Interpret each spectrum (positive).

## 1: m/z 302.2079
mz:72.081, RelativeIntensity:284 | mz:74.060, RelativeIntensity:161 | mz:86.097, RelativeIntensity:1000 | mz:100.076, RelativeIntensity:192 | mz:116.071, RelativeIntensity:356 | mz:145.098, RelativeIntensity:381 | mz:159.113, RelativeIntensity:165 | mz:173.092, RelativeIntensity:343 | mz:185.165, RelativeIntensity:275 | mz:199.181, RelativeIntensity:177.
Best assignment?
Tentatively Val-Ala-Ile, CCC(C)C(NC(=O)C(C)NC(=O)C(N)C(C)C)C(=O)O or a related isomer (C14H27N3O4, [M+H]+). Class: Polypeptides. It comes off at 57 s.
Peaks:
199.181 = C11H23N2O+
185.165 = C10H21N2O+
173.092 = C7H13N2O3+
159.113 = C7H15N2O2+
145.098 = C6H13N2O2+
116.071 = C5H10NO2+
100.076 = C5H10NO+
86.097 = C5H12N+
74.060 = C3H8NO+
72.081 = C4H10N+

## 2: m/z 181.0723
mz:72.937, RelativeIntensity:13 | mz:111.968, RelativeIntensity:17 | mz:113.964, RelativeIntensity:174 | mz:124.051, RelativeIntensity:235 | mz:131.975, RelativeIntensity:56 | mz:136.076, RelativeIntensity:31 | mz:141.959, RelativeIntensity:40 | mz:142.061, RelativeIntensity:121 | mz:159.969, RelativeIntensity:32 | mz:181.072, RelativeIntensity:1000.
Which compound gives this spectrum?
[M+H]+ of C7H8N4O2, probably Theophylline, Cn1c(=O)c2[nH]cnc2n(C)c1=O. Class: Imidazopyrimidines. It comes off at 60 s.
Peaks:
181.072 = C7H9N4O2+ precursor
142.061 = C5H8N3O2+
124.051 = C5H6N3O+
Ranked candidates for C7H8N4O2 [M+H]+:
Theophylline, Cn1c(=O)c2[nH]cnc2n(C)c1=O 0.85
Paraxanthine, Cn1c(O)nc2ncn(C)c2c1=O 0.07
other 0.08

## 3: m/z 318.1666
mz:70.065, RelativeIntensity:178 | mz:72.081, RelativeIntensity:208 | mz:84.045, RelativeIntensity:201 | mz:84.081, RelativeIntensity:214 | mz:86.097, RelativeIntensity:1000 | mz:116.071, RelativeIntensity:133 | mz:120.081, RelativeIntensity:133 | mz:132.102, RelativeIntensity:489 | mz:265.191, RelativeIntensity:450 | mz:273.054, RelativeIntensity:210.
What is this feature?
By mass alone: 132.102 C6H14NO2+, 120.081 C8H10N+, 116.071 C5H10NO2+, 86.097 C5H12N+, 84.081 C5H10N+, 84.045 C4H6NO+, 72.081 C4H10N+, 70.065 C4H8N+. Often a marker: 86.097 (leucine or isoleucine immonium), 84.081 (lysine or pipecolate immonium), 84.045 (glutamate or glutamine fragment); isomers are possible. No formula scored well. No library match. It comes off at 67 s.

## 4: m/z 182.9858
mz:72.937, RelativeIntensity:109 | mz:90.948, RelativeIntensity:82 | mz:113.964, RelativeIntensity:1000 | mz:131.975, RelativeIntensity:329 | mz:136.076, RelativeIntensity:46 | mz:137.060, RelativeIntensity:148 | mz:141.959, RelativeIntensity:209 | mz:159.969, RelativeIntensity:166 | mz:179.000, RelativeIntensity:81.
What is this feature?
Reads as inorganic or metal-containing ion. It comes off at 70 s.

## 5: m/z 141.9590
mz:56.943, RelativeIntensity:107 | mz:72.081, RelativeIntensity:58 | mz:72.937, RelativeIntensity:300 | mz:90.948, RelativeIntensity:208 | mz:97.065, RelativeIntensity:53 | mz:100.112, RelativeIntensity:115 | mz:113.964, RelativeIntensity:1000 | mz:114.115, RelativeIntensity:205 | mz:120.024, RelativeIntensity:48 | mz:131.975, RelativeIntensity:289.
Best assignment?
Reads as inorganic or metal-containing ion. It comes off at 70 s.

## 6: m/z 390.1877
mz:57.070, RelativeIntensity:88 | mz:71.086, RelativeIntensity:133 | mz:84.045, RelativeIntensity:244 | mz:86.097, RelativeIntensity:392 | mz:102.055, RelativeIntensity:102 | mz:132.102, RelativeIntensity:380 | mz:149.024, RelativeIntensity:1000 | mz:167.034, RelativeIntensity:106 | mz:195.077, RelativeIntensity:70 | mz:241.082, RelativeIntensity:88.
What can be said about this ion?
Tentatively Glu-Glu-Ile, CCC(C)C(NC(=O)C(CCC(=O)O)NC(=O)C(N)CCC(=O)O)C(=O)O or a related isomer (C16H27N3O8, [M+H]+). Class: Polypeptides. It comes off at 75 s.
Peaks:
241.082 = C10H13N2O5+
195.077 = C9H11N2O3+
167.034 = C8H7O4+
149.024 = C8H5O3+
132.102 = C6H14NO2+
102.055 = C4H8NO2+
86.097 = C5H12N+
84.045 = C4H6NO+
71.086 = C5H11+
57.070 = C4H9+
Ranked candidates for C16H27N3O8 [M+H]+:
Glu-Glu-Leu, CC(C)CC(NC(=O)C(CCC(=O)O)NC(=O)C(N)CCC(=O)O)C(=O)O 0.30
Glu-Glu-Ile, CCC(C)C(NC(=O)C(CCC(=O)O)NC(=O)C(N)CCC(=O)O)C(=O)O 0.13
other 0.57

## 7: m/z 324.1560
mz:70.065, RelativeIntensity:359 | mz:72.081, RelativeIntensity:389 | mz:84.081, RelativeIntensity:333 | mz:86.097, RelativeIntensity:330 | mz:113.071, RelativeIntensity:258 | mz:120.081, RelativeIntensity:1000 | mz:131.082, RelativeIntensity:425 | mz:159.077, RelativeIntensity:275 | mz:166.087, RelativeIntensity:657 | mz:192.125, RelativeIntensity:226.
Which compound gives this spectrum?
Likely Ala-Ser-Phe, CC(N)C(=O)NC(CO)C(=O)NC(Cc1ccccc1)C(=O)O or a close isomer (C15H21N3O5, [M+H]+). Class: Polypeptides. It comes off at 75 s.
Peaks:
166.087 = C9H12NO2+
159.077 = C6H11N2O3+
131.082 = C5H11N2O2+
120.081 = C8H10N+
113.071 = C5H9N2O+
86.097 = C5H12N+
84.081 = C5H10N+
72.081 = C4H10N+
70.065 = C4H8N+
Ranked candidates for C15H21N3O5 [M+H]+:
Ala-Ser-Phe, CC(N)C(=O)NC(CO)C(=O)NC(Cc1ccccc1)C(=O)O 0.73
other 0.27

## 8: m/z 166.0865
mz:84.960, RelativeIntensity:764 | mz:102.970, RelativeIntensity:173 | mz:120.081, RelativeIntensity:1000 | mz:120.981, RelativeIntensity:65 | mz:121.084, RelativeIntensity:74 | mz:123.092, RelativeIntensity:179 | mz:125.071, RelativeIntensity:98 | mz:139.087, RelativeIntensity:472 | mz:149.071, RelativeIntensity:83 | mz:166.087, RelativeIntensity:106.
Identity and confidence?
Ion formula C9H12NO2+; adduct and structure open. Much of the strong signal is not assigned to this ion. It comes off at 76 s.

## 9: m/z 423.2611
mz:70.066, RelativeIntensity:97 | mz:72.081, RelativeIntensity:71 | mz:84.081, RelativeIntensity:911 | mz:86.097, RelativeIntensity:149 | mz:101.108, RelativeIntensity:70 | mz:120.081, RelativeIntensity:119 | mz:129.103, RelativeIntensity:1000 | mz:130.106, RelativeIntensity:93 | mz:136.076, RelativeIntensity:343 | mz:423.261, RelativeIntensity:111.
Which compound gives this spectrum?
Ion C21H35N4O5+, likely [M+H]+ of C21H34N4O5; structure open. Class: Polypeptides. It comes off at 77 s.
Peaks:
423.261 = C21H35N4O5+ precursor
136.076 = C8H10NO+
129.103 = C6H13N2O+
120.081 = C8H10N+
101.108 = C5H13N2+
86.097 = C5H12N+
84.081 = C5H10N+
72.081 = C4H10N+
70.066 = C4H8N+
Ranked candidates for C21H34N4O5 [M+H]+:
Lys-Tyr-Leu, CC(C)CC(NC(=O)C(Cc1ccc(O)cc1)NC(=O)C(N)CCCCN)C(=O)O 0.30
Lys-Tyr-Ile, CCC(C)C(NC(=O)C(Cc1ccc(O)cc1)NC(=O)C(N)CCCCN)C(=O)O 0.14
other 0.56

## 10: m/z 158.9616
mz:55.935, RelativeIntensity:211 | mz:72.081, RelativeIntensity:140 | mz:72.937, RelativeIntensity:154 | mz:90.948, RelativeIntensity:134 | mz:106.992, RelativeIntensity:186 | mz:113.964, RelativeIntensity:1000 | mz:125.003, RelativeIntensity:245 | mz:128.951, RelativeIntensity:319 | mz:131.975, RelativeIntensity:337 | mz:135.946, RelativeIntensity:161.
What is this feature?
Reads as inorganic or metal-containing ion. It comes off at 78 s.

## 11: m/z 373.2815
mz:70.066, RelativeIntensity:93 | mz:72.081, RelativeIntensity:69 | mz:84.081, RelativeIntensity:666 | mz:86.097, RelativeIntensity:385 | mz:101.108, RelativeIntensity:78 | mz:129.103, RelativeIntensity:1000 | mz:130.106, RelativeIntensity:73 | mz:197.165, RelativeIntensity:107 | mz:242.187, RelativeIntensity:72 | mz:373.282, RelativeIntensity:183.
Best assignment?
Tentatively Lys-Ile-Leu, CCC(C)C(NC(=O)C(N)CCCCN)C(=O)NC(CC(C)C)C(=O)O or a related isomer (C18H36N4O4, [M+H]+). Class: Polypeptides. It comes off at 82 s.
Peaks:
373.282 = C18H37N4O4+ precursor
242.187 = C12H24N3O2+
197.165 = C11H21N2O+
129.103 = C6H13N2O+
101.108 = C5H13N2+
86.097 = C5H12N+
84.081 = C5H10N+
72.081 = C4H10N+
70.066 = C4H8N+

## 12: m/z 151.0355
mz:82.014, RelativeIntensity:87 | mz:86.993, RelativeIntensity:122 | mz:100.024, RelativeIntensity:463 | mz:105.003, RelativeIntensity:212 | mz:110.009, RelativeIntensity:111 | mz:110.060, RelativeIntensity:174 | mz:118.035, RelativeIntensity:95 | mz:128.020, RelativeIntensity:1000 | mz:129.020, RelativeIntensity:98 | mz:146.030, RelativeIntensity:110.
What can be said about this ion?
Reads as magnesium adduct ion (MgC5H7N2O2+). It comes off at 88 s.

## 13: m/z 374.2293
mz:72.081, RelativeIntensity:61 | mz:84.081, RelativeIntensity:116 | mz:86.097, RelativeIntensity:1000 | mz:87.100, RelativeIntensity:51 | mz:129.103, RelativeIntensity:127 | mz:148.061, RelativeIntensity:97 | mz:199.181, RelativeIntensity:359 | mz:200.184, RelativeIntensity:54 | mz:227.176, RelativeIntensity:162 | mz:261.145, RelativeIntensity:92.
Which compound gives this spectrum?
Tentatively Ile-Ile-Glu, CCC(C)C(N)C(=O)NC(C(=O)NC(CCC(=O)O)C(=O)O)C(C)CC or a related isomer (C17H31N3O6, [M+H]+). It comes off at 89 s.
Peaks:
261.145 = C11H21N2O5+
227.176 = C12H23N2O2+
199.181 = C11H23N2O+
148.061 = C5H10NO4+
129.103 = C6H13N2O+
86.097 = C5H12N+
84.081 = C5H10N+
72.081 = C4H10N+
Ranked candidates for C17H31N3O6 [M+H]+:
Ile-Ile-Glu, CCC(C)C(N)C(=O)NC(C(=O)NC(CCC(=O)O)C(=O)O)C(C)CC 0.16
Leu-Leu-Glu, CC(C)CC(N)C(=O)NC(CC(C)C)C(=O)NC(CCC(=O)O)C(=O)O 0.10
Ile-Leu-Glu, CCC(C)C(N)C(=O)NC(CC(C)C)C(=O)NC(CCC(=O)O)C(=O)O 0.07
Leu-Ile-Glu, CCC(C)C(NC(=O)C(N)CC(C)C)C(=O)NC(CCC(=O)O)C(=O)O 0.05
other 0.62

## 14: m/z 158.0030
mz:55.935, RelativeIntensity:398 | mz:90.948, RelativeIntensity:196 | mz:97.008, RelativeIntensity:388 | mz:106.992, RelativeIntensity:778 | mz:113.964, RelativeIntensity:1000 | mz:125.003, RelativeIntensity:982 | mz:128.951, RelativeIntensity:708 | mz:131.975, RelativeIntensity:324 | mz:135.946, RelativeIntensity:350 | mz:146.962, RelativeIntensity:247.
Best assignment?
Reads as inorganic or metal-containing ion. A better scan would help confirm this. It comes off at 90 s.

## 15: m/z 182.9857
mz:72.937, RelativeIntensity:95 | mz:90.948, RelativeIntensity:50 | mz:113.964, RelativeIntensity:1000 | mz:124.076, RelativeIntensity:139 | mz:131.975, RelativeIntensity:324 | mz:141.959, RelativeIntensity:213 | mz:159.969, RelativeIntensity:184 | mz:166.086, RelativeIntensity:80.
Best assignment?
Reads as inorganic or metal-containing ion. It comes off at 91 s.

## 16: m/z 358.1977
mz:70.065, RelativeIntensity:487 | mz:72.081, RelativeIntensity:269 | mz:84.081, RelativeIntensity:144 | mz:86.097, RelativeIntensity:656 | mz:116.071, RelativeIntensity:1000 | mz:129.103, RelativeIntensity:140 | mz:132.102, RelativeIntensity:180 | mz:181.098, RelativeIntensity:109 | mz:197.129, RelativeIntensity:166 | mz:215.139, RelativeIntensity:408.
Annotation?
Tentatively Glu-Ile-Pro, CCC(C)C(NC(=O)C(N)CCC(=O)O)C(=O)N1CCCC1C(=O)O or a related isomer (C16H27N3O6, [M+H]+). Class: Carboxylic acids and derivatives. It comes off at 92 s.
Peaks:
215.139 = C10H19N2O3+
197.129 = C10H17N2O2+
181.098 = C9H13N2O2+
132.102 = C6H14NO2+
129.103 = C6H13N2O+
116.071 = C5H10NO2+
86.097 = C5H12N+
84.081 = C5H10N+
72.081 = C4H10N+
70.065 = C4H8N+
Ranked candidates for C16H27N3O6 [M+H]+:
Glu-Ile-Pro, CCC(C)C(NC(=O)C(N)CCC(=O)O)C(=O)N1CCCC1C(=O)O 0.24
Glu-Leu-Pro, CC(C)CC(NC(=O)C(N)CCC(=O)O)C(=O)N1CCCC1C(=O)O 0.11
other 0.65

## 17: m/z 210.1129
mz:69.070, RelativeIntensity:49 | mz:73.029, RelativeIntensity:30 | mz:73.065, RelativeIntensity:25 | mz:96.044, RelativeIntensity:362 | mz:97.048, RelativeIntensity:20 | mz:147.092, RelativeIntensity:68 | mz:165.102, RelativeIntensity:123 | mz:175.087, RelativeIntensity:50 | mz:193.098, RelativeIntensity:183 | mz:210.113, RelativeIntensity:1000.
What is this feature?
Tentative composition C11H16NO3+. It comes off at 92 s.

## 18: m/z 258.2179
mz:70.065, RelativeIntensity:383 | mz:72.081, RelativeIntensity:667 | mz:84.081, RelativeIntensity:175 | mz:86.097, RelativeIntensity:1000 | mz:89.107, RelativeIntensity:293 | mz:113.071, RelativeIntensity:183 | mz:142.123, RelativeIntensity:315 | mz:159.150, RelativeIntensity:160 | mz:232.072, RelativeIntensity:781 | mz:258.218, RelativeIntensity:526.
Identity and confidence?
Ion C13H28N3O2+, likely [M+H]+ of C13H27N3O2; structure open. Class: Carboxylic acids and derivatives. A better scan would help confirm this. It comes off at 92 s.
Peaks:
258.218 = C13H28N3O2+ precursor
159.150 = C8H19N2O+
142.123 = C8H16NO+
113.071 = C5H9N2O+
89.107 = C4H13N2+
86.097 = C5H12N+
84.081 = C5H10N+
72.081 = C4H10N+
70.065 = C4H8N+
Ranked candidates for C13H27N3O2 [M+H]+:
CC(=O)NC(CC(C)C)C(=O)NCCCCCN (in silico) 0.08
CCC(C)C(NC(C)=O)C(=O)NCCCCCN (in silico) 0.06
other 0.86

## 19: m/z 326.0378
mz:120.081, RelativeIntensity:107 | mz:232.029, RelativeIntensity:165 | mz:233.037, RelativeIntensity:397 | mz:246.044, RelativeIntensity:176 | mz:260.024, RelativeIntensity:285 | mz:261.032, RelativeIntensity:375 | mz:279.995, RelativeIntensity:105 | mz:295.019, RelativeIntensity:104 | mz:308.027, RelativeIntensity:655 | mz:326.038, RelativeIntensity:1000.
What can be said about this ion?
[M+H]+ of C11H11N5O3S2, probably Urothion, CSc1c(C(O)CO)sc2nc3nc(N)[nH]c(=O)c3nc12. It comes off at 93 s.
Peaks:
326.038 = C11H12N5O3S2+ precursor
308.027 = C11H10N5O2S2+
295.019 = C10H9N5O2S2+•
279.995 = C9H6N5O2S2+
261.032 = C10H7N5O2S+•
260.024 = C10H6N5O2S+
246.044 = C10H8N5OS+
233.037 = C9H7N5OS+•
232.029 = C9H6N5OS+
120.081 = C8H10N+
Ranked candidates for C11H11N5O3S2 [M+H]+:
Urothion, CSc1c(C(O)CO)sc2nc3nc(N)[nH]c(=O)c3nc12 0.77
other 0.23

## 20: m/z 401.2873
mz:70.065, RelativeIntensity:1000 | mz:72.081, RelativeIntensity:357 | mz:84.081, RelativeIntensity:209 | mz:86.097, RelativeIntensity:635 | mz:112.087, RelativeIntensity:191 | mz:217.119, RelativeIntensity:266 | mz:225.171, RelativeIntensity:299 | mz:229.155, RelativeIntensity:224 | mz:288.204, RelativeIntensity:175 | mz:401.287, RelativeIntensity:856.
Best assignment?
Ion C18H37N6O4+, likely [M+H]+ of C18H36N6O4; structure open. Class: Polypeptides. It comes off at 93 s.
Peaks:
401.287 = C18H37N6O4+ precursor
288.204 = C12H26N5O3+
229.155 = C11H21N2O3+
225.171 = C11H21N4O+
217.119 = C9H17N2O4+
112.087 = C5H10N3+
86.097 = C5H12N+
84.081 = C5H10N+
72.081 = C4H10N+
70.065 = C4H8N+
Ranked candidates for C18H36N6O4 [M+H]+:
Arg-Ile-Ile, CCC(C)C(NC(=O)C(NC(=O)C(N)CCCN=C(N)N)C(C)CC)C(=O)O 0.08
Arg-Ile-Leu, CCC(C)C(NC(=O)C(N)CCCN=C(N)N)C(=O)NC(CC(C)C)C(=O)O 0.04
Arg-Leu-Ile, CCC(C)C(NC(=O)C(CC(C)C)NC(=O)C(N)CCCN=C(N)N)C(=O)O 0.04
other 0.84

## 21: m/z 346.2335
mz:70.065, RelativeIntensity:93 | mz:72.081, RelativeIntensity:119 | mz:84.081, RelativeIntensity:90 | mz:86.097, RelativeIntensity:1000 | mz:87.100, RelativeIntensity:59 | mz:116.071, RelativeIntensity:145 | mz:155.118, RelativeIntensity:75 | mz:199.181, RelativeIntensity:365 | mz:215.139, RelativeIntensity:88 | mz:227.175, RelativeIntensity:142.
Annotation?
Tentatively Leu-Leu-Thr, CC(C)CC(N)C(=O)NC(CC(C)C)C(=O)NC(C(=O)O)C(C)O or a related isomer (C16H31N3O5, [M+H]+). Class: Polypeptides. It comes off at 93 s.
Peaks:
227.175 = C12H23N2O2+
215.139 = C10H19N2O3+
199.181 = C11H23N2O+
155.118 = C8H15N2O+
116.071 = C5H10NO2+
86.097 = C5H12N+
84.081 = C5H10N+
72.081 = C4H10N+
70.065 = C4H8N+

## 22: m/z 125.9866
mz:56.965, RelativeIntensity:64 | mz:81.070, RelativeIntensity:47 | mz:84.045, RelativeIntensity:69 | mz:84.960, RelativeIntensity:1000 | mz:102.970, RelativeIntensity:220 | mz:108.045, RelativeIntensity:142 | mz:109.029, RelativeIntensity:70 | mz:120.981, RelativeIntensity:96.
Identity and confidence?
Reads as calcium adduct ion (CaC3H4NO2+). It comes off at 94 s.

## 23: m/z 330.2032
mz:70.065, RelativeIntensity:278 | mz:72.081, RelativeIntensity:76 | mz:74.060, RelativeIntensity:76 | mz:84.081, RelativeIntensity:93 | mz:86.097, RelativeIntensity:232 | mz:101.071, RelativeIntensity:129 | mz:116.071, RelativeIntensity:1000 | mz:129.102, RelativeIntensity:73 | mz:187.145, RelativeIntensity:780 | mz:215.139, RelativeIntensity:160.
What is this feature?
Ion C15H28N3O5+, likely [M+H]+ of C15H27N3O5; structure open. It comes off at 96 s.
Peaks:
215.139 = C10H19N2O3+
187.145 = C9H19N2O2+
129.102 = C6H13N2O+
116.071 = C5H10NO2+
101.071 = C4H9N2O+
86.097 = C5H12N+
84.081 = C5H10N+
74.060 = C3H8NO+
72.081 = C4H10N+
70.065 = C4H8N+
Ranked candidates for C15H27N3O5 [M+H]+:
Thr-Ile-Pro, CCC(C)C(NC(=O)C(N)C(C)O)C(=O)N1CCCC1C(=O)O 0.17
Thr-Leu-Pro, CC(C)CC(NC(=O)C(N)C(C)O)C(=O)N1CCCC1C(=O)O 0.09
other 0.74

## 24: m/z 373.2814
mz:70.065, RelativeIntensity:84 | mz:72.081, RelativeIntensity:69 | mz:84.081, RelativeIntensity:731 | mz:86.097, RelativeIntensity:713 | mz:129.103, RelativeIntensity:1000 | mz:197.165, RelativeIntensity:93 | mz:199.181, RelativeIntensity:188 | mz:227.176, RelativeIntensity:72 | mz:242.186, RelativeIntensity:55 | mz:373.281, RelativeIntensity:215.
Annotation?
Tentatively Lys-Ile-Leu, CCC(C)C(NC(=O)C(N)CCCCN)C(=O)NC(CC(C)C)C(=O)O or a related isomer (C18H36N4O4, [M+H]+). Class: Polypeptides. It comes off at 96 s.
Peaks:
373.281 = C18H37N4O4+ precursor
242.186 = C12H24N3O2+
227.176 = C12H23N2O2+
199.181 = C11H23N2O+
197.165 = C11H21N2O+
129.103 = C6H13N2O+
86.097 = C5H12N+
84.081 = C5H10N+
72.081 = C4H10N+
70.065 = C4H8N+

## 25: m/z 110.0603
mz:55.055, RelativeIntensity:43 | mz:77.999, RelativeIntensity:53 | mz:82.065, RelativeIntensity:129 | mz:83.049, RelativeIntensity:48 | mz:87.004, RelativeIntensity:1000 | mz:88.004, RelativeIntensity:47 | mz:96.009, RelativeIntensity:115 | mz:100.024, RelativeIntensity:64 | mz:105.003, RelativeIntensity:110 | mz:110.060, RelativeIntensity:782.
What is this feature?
Tentative composition C6H8NO+. A better scan would help confirm this. Much of the strong signal is not assigned to this ion. It comes off at 97 s.

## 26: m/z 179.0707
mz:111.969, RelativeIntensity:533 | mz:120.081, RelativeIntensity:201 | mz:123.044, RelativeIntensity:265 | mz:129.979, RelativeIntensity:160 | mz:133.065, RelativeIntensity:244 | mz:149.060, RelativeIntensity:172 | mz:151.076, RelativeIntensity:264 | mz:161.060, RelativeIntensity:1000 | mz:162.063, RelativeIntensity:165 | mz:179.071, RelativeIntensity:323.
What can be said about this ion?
Neutral losses: H2O to 161.060, CO to 151.076, CH2O to 149.060, CH2O2 to 133.065. By mass alone: 151.076 C9H11O2+, 123.044 C7H7O2+. No formula scored well. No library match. It comes off at 98 s.

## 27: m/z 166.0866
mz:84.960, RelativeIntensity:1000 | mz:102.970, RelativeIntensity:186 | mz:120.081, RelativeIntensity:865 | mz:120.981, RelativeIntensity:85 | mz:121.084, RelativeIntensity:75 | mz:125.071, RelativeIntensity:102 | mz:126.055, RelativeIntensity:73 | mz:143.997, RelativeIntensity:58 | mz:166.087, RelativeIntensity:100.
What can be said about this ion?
Ion formula C9H12NO2+; adduct and structure open. Much of the strong signal is not assigned to this ion. It comes off at 98 s.

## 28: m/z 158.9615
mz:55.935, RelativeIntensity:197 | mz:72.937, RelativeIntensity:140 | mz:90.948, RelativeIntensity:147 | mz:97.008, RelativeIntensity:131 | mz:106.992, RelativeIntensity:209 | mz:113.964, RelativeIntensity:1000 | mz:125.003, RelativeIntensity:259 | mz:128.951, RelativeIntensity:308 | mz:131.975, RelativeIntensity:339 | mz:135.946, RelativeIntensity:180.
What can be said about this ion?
Reads as inorganic or metal-containing ion. It comes off at 101 s.

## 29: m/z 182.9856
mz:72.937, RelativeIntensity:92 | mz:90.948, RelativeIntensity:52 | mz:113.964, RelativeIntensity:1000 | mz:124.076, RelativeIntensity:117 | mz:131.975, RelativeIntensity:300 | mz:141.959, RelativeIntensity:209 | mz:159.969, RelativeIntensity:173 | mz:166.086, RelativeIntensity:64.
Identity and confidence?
Reads as inorganic or metal-containing ion. It comes off at 102 s.

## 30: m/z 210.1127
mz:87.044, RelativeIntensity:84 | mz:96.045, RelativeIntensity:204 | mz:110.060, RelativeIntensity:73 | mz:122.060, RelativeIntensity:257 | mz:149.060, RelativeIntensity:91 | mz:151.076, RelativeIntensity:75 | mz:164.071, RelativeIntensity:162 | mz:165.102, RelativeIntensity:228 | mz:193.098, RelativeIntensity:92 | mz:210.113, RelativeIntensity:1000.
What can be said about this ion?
Ion C11H16NO3+, likely [M+H]+ of C11H15NO3; structure open. It comes off at 103 s.
Peaks:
210.113 = C11H16NO3+ precursor
164.071 = C9H10NO2+
151.076 = C9H11O2+
149.060 = C9H9O2+
122.060 = C7H8NO+
110.060 = C6H8NO+
96.045 = C5H6NO+
87.044 = C4H7O2+

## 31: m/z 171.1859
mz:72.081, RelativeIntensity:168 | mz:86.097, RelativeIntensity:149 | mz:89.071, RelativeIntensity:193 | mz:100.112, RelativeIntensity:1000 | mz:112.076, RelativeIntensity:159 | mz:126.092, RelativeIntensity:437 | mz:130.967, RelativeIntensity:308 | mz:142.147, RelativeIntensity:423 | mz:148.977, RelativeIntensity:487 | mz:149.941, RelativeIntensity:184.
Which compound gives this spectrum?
Ion C10H23N2+, likely [M+H]+ of C10H22N2; structure open. It comes off at 104 s.

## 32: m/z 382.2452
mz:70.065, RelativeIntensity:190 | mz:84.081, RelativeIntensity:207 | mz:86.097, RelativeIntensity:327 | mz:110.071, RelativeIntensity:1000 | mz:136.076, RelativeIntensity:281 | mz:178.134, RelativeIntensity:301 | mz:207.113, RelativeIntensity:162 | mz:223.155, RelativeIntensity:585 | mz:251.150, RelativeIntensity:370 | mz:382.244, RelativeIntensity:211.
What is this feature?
Tentatively CCC(C)C(NC(=O)C(Cc1cnc[nH]1)NC(=O)C(N)CC(C)C)C(=O)O or a related isomer (C18H31N5O4, [M+H]+). Class: Polypeptides. It comes off at 105 s.
Peaks:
382.244 = C18H32N5O4+ precursor
251.150 = C12H19N4O2+
223.155 = C11H19N4O+
207.113 = C11H15N2O2+
178.134 = C10H16N3+
136.076 = C8H10NO+
110.071 = C5H8N3+
86.097 = C5H12N+
84.081 = C5H10N+
70.065 = C4H8N+

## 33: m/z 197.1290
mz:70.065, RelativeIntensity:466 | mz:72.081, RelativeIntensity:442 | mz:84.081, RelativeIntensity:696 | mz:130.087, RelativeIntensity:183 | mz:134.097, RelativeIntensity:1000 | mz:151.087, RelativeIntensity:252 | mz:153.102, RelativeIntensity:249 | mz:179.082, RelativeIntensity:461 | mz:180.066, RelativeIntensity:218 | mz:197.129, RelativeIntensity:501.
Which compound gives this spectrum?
Ion C10H17N2O2+, likely [M+H]+ of C10H16N2O2; structure open. A better scan would help confirm this. It comes off at 107 s.
Peaks:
197.129 = C10H17N2O2+ precursor
153.102 = C8H13N2O+
151.087 = C8H11N2O+
134.097 = C9H12N+
130.087 = C6H12NO2+
84.081 = C5H10N+
72.081 = C4H10N+
70.065 = C4H8N+
Ranked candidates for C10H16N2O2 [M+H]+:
alpha-Amino-1H-pyrrole-1-hexanoic acid, NC(CCCCn1cccc1)C(=O)O 0.35
Amyclenomycin, NC1C=CC(CCC(N)C(=O)O)C=C1 0.03
other 0.62

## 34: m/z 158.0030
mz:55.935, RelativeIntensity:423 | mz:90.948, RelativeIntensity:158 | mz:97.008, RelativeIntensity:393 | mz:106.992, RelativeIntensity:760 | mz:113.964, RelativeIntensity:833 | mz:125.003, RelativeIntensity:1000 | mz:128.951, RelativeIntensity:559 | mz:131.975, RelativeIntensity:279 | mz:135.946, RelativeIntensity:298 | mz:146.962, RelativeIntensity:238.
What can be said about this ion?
Reads as inorganic or metal-containing ion. It comes off at 108 s.

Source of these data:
Source: Homo sapiens
Mass spectrometer: Q Exactive
Preparation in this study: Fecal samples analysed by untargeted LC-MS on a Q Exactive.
Clinical group: inflammatory bowel disease
Material: feces
Project: IBD Stool Samples Metabolomics
Tags: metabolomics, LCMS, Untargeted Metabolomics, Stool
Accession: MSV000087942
